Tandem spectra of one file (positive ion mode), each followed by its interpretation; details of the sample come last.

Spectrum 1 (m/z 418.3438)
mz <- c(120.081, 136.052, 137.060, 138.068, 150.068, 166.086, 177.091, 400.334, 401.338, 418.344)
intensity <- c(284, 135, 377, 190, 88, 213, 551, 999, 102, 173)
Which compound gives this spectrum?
Mass differences fit H2O to 400.334. Ranked ion formulas (unconfirmed): C25H44N3O2+ 0.73. If right, neutral C25H43N3O2, [M+H]+. Under C25H44N3O2+: fragments: 400.334 C25H42N3O+, 177.091 C11H13O2+, 166.086 C9H12NO2+, 137.060 C8H9O2+, 120.081 C8H10N+. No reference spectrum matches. RT 346 s.

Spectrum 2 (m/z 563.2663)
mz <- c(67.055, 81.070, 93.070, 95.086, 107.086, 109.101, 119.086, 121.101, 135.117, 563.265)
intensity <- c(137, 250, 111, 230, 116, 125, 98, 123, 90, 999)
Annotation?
Low-mass fragments fit 119.086 C9H11+, 109.101 C8H13+, 107.086 C8H11+, 95.086 C7H11+, 93.070 C7H9+, 81.070 C6H9+, 67.055 C5H7+. Ranked ion formulas (unconfirmed): C33H39O8+ 0.08. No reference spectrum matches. RT 350 s.

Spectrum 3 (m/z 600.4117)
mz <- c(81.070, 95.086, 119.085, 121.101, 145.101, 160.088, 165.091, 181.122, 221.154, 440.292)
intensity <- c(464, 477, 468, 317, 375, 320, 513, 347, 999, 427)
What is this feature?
Low-mass fragments fit 145.101 C11H13+, 119.085 C9H11+, 95.086 C7H11+, 81.070 C6H9+. No confident formula. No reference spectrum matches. RT 350 s.

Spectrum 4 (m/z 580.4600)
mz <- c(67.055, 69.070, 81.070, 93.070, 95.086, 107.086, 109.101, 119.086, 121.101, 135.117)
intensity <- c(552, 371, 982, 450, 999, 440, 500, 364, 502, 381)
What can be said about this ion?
Low-mass fragments fit 119.086 C9H11+, 109.101 C8H13+, 107.086 C8H11+, 95.086 C7H11+, 93.070 C7H9+, 81.070 C6H9+, 69.070 C5H9+, 67.055 C5H7+. Ranked ion formulas (unconfirmed): C34H62NO6+ 0.24. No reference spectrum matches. RT 336 s.

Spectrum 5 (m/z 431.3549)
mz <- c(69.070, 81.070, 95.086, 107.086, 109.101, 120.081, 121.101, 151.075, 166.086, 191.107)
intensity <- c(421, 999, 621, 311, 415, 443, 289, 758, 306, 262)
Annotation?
Low-mass fragments fit 120.081 C8H10N+, 109.101 C8H13+, 107.086 C8H11+, 95.086 C7H11+, 81.070 C6H9+, 69.070 C5H9+. Often a marker: 120.081 (phenylalanine immonium); isomers are possible. Ranked ion formulas (unconfirmed): C25H51O3S+ 0.36. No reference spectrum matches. RT 344 s.

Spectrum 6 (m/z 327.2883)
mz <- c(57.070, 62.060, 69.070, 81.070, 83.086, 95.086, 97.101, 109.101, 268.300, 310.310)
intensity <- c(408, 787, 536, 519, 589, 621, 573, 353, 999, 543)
annotation <- c("C4H9+", NA, "C5H9+", "C6H9+", "C6H11+", "C7H11+", "C7H13+", "C8H13+", NA, NA)
Which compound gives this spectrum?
The ion is C20H39O3+. Confidence 0.97. RT 339 s.

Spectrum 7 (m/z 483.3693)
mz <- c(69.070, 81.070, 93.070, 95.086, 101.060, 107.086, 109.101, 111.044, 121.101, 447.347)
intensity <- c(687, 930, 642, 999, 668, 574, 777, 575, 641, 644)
annotation <- c("C5H9+", "C6H9+", "C7H9+", "C7H11+", "C5H9O2+", "C8H11+", "C8H13+", "C6H7O2+", NA, "C28H47O4+ (2 H2O lost)")
Identity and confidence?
Tentative composition C28H51O6+. Another ion of the same compound would help confirm this. Confidence 0.52. RT 337 s.

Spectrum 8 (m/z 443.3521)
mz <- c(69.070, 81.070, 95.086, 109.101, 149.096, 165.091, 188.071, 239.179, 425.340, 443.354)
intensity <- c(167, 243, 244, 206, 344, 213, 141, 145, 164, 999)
annotation <- c("C5H9+", "C6H9+", "C7H11+", "C8H13+", "C10H13O+", "C10H13O2+", NA, "C18H23+", "C29H45O2+ (H2O lost)", "C29H47O3+ (precursor)")
Annotation?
Ion C29H47O3+, likely [M+H]+ of C29H46O3; structure open. Confidence 0.82. RT 340 s.

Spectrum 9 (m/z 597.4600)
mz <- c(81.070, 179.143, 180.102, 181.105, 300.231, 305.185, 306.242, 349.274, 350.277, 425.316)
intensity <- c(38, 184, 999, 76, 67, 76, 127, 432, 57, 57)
annotation <- c(NA, "C12H19O+", "C10H14NO2+", NA, "C20H30NO+", "C17H25N2O3+", "C19H32NO2+", "C22H37O3+", NA, "C27H41N2O2+")
Which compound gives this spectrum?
Tentative composition C37H61N2O4+. Confidence 0.53. RT 349 s.
Ranked candidates for C37H60N2O4 [M+H]+: CCCCCCCC1CCC(CCCCCCN2C(=O)C=CC2=O)C(CCCCCN2C(=O)C=CC2=O)C1CCCCC 0.17; something else 0.83

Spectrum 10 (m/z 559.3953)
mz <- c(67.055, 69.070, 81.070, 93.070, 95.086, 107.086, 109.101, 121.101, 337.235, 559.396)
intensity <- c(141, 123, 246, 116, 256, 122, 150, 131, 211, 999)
annotation <- c("C5H7+", "C5H9+", "C6H9+", "C7H9+", "C7H11+", "C8H11+", "C8H13+", NA, "C18H34NaO4+", "C32H56NaO6+ (precursor)")
Which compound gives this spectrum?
Ion C32H56NaO6+, likely [M+Na]+ of C32H56O6; structure open. This scan alone may not settle the call. Confidence 0.82. RT 338 s.

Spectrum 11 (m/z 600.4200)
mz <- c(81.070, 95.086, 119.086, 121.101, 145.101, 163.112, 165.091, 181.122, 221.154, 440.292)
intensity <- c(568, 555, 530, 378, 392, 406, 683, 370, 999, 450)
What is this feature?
Low-mass fragments fit 145.101 C11H13+, 119.086 C9H11+, 95.086 C7H11+, 81.070 C6H9+. No confident formula. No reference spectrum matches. RT 348 s.

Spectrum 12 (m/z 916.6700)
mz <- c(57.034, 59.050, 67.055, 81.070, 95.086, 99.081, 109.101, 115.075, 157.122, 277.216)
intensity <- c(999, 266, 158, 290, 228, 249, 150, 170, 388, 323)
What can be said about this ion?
Low-mass fragments fit 109.101 C8H13+, 95.086 C7H11+, 81.070 C6H9+, 67.055 C5H7+, 59.050 C3H7O+, 57.034 C3H5O+. No confident formula. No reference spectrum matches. RT 345 s.

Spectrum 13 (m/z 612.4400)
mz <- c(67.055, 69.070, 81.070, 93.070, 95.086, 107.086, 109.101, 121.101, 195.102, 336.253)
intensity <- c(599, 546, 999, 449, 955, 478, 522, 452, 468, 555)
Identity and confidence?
Low-mass fragments fit 109.101 C8H13+, 107.086 C8H11+, 95.086 C7H11+, 93.070 C7H9+, 81.070 C6H9+, 69.070 C5H9+, 67.055 C5H7+. Ranked ion formulas (unconfirmed): C34H63NO6P+ 0.22. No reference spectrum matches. RT 347 s.

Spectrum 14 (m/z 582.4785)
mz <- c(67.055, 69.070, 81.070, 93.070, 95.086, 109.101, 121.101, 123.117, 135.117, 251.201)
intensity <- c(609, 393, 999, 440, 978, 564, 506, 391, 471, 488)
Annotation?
Low-mass fragments fit 123.117 C9H15+, 109.101 C8H13+, 95.086 C7H11+, 93.070 C7H9+, 81.070 C6H9+, 69.070 C5H9+, 67.055 C5H7+. No confident formula. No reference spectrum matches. RT 342 s.

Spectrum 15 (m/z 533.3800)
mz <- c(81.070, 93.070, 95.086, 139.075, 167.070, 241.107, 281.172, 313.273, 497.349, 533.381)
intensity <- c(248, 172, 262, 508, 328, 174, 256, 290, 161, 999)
annotation <- c("C6H9+", "C7H9+", "C7H11+", "C8H11O2+", "C9H11O3+", "C12H17O5+", "C14H26NaO4+", "C19H37O3+", NA, "C30H54NaO6+ (precursor)")
What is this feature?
Tentative composition C30H54NaO6+. Another ion of the same compound would help confirm this. Confidence 0.51. RT 339 s.

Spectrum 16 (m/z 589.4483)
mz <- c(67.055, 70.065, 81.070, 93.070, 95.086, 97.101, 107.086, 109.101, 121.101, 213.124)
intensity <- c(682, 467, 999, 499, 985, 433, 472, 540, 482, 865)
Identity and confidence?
Low-mass fragments fit 109.101 C8H13+, 107.086 C8H11+, 97.101 C7H13+, 95.086 C7H11+, 93.070 C7H9+, 81.070 C6H9+, 70.065 C4H8N+, 67.055 C5H7+. Often a marker: 70.065 (proline immonium); isomers are possible. Ranked ion formulas (unconfirmed): C35H62N2O3P+ 0.17. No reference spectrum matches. RT 334 s.

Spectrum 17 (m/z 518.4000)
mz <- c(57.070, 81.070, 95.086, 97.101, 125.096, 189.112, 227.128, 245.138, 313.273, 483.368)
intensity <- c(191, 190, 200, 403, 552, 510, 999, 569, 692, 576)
annotation <- c("C4H9+", "C6H9+", "C7H11+", "C7H13+", "C8H13O+", "C9H17O4+", "C12H19O4+", "C12H21O5+", "C19H37O3+", "C28H51O6+ (H2O + NH3 lost)")
What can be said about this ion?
Tentative composition C28H56NO7+. RT 347 s.

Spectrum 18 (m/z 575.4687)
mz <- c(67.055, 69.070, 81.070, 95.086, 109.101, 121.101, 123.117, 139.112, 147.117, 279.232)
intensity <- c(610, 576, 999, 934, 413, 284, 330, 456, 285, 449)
annotation <- c("C5H7+", "C5H9+", "C6H9+", "C7H11+", "C8H13+", NA, "C9H15+", "C9H15O+", "C11H15+", "C18H31O2+")
Annotation?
Tentative composition C36H63O5+. RT 342 s.

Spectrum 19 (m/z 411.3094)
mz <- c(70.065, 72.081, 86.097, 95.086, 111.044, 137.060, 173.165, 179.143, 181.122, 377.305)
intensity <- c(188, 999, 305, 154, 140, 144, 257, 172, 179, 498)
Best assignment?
Low-mass fragments fit 95.086 C7H11+, 86.097 C5H12N+, 72.081 C4H10N+, 70.065 C4H8N+. Often a marker: 86.097 (leucine or isoleucine immonium), 70.065 (proline immonium); isomers are possible. No confident formula. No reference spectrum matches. RT 340 s.

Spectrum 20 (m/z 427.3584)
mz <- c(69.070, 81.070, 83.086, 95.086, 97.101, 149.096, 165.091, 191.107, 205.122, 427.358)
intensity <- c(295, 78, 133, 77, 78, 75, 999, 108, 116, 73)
annotation <- c("C5H9+", "C6H9+", "C6H11+", "C7H11+", "C7H13+", "C10H13O+", "C10H13O2+", "C12H15O2+", "C13H17O2+", "C29H47O2+ (precursor)")
What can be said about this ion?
[M+H]+ of C29H46O2; a weak lead is CC(C)=CCCC(C)=CCCC(C)CCCC1(C)CCc2c(C)c(O)c(C)c(C)c2O1 or something close to it. Class: Prenol lipids. Confidence 0.51. RT 344 s.
Ranked candidates for C29H46O2 [M+H]+: CC(C)=CCCC(C)=CCCC(C)CCCC1(C)CCc2c(C)c(O)c(C)c(C)c2O1 0.48; something else 0.52

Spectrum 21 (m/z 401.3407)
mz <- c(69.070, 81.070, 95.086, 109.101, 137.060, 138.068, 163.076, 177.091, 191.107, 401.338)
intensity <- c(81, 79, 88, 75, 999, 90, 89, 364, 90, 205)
annotation <- c("C5H9+", "C6H9+", "C7H11+", "C8H13+", "C8H9O2+", NA, "C10H11O2+", "C11H13O2+", "C12H15O2+", "C27H45O2+ (precursor)")
Which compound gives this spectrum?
Tentative composition C27H45O2+. This scan alone may not settle the call. Confidence 0.70. RT 345 s.

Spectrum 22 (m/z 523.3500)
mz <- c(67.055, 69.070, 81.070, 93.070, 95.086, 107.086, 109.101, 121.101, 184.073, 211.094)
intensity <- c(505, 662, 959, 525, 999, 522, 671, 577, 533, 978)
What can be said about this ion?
Low-mass fragments fit 109.101 C8H13+, 107.086 C8H11+, 95.086 C7H11+, 93.070 C7H9+, 81.070 C6H9+, 69.070 C5H9+, 67.055 C5H7+. No confident formula. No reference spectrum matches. RT 347 s.

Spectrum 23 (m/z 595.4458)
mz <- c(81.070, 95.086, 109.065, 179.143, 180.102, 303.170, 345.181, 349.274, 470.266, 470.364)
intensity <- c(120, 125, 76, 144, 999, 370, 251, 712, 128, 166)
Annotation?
Low-mass fragments fit 95.086 C7H11+, 81.070 C6H9+. Ranked ion formulas (unconfirmed): C37H59N2O4+ 0.18. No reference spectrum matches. RT 348 s.

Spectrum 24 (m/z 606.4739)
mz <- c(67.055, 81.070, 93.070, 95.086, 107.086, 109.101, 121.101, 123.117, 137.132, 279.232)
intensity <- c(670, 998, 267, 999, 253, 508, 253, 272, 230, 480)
annotation <- c("C5H7+", "C6H9+", "C7H9+", "C7H11+", "C8H11+", "C8H13+", NA, "C9H15+", "C10H17+", "C18H31O2+")
Annotation?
Tentative composition C36H64NO6+. Another ion of the same compound would help confirm this. Confidence 0.51. RT 343 s.

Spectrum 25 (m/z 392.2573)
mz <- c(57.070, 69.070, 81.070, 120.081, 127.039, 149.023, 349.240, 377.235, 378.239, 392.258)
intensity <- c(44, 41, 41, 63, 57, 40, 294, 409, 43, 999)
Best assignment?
Low-mass fragments fit 120.081 C8H10N+, 81.070 C6H9+, 69.070 C5H9+, 57.070 C4H9+. Often a marker: 120.081 (phenylalanine immonium); isomers are possible. Ranked ion formulas (unconfirmed): C18H38N3O4S+ 0.12. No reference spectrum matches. RT 336 s.

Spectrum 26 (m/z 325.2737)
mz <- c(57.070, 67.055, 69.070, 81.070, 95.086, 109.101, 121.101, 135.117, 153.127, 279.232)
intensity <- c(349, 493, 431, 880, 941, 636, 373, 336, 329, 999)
annotation <- c("C4H9+", "C5H7+", "C5H9+", "C6H9+", "C7H11+", "C8H13+", NA, NA, "C10H17O+", "C18H31O2+ (C2H6O lost)")
Annotation?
Ion C20H37O3+, likely [M+H]+ of C20H36O3; structure open. Confidence 0.85. RT 342 s.

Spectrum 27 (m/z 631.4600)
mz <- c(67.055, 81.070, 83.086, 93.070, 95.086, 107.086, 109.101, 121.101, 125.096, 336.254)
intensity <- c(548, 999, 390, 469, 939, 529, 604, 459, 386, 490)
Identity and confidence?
Low-mass fragments fit 109.101 C8H13+, 107.086 C8H11+, 95.086 C7H11+, 93.070 C7H9+, 83.086 C6H11+, 81.070 C6H9+, 67.055 C5H7+. No confident formula. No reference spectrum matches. RT 345 s.

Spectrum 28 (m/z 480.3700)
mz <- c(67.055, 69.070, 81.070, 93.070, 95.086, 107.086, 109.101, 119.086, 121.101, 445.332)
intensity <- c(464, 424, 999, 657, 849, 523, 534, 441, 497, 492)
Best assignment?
Mass differences fit H2O + NH3 to 445.332. Ranked ion formulas (unconfirmed): C28H50NO5+ 0.55. Under C28H50NO5+: assigned ions: 445.332 C28H45O4+, 119.086 C9H11+, 109.101 C8H13+, 107.086 C8H11+, 95.086 C7H11+, 93.070 C7H9+, 81.070 C6H9+, 69.070 C5H9+, 67.055 C5H7+. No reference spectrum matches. RT 333 s.

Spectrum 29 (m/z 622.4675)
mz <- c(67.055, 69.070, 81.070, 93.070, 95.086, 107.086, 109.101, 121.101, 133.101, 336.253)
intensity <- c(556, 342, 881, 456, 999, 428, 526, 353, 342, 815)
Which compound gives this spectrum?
Ranked ion formulas (unconfirmed): C36H64NO7+ 0.55. Under C36H64NO7+: peaks explained: 336.253 C20H34NO3+, 109.101 C8H13+, 107.086 C8H11+, 95.086 C7H11+, 93.070 C7H9+, 81.070 C6H9+, 69.070 C5H9+, 67.055 C5H7+. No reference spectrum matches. RT 339 s.

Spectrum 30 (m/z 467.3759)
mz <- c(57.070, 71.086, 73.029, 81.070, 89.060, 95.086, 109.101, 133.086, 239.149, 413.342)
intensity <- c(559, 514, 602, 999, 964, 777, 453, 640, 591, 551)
annotation <- c("C4H9+", "C5H11+", "C3H5O2+", "C6H9+", NA, "C7H11+", "C8H13+", NA, NA, "C28H45O2+ (3 H2O lost)")
Annotation?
Tentative composition C28H51O5+. This scan alone may not settle the call. Confidence 0.80. RT 341 s.

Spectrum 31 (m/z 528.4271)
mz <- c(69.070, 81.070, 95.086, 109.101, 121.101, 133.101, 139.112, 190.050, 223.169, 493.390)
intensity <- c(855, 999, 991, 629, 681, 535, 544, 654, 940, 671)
annotation <- c("C5H9+", "C6H9+", "C7H11+", "C8H13+", NA, NA, "C9H15O+", NA, "C14H23O2+", "C30H53O5+ (H2O + NH3 lost)")
Which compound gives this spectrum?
Ion C30H58NO6+, likely [M+NH4]+ of C30H54O6; structure open. This scan alone may not settle the call. Confidence 0.74. RT 339 s.

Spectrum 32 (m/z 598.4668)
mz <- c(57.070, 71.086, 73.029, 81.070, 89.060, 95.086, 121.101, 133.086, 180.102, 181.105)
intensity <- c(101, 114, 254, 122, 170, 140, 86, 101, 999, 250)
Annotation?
Ranked ion formulas (unconfirmed): C34H64NO7+ 0.61. Under C34H64NO7+: main product ions: 180.102 C10H14NO2+, 95.086 C7H11+, 81.070 C6H9+, 73.029 C3H5O2+, 71.086 C5H11+, 57.070 C4H9+. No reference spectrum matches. RT 337 s.

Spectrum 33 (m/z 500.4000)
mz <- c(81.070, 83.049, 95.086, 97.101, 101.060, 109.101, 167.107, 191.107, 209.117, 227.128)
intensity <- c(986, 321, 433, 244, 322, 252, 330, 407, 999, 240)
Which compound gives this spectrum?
Low-mass fragments fit 109.101 C8H13+, 97.101 C7H13+, 95.086 C7H11+, 81.070 C6H9+. No confident formula. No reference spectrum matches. RT 349 s.

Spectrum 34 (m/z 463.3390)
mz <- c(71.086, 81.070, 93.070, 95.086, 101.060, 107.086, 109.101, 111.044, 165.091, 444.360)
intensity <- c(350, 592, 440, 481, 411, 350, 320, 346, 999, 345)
annotation <- c("C5H11+", "C6H9+", "C7H9+", "C7H11+", "C5H9O2+", "C8H11+", "C8H13+", "C6H7O2+", "C10H13O2+", NA)
Identity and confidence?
Tentative composition C28H47O5+. This scan alone may not settle the call. Confidence 0.62. RT 340 s.

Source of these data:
Source: Homo sapiens
Mass spectrometer: Q Exactive
Method: C18 positive ESI, Q Exactive
Clinical group: healthy
Extract: ethanol-water (9:1)
Material: feces
Data set: Amerindians UrbanizationGradient
Keywords: feces, urine, skin, urban
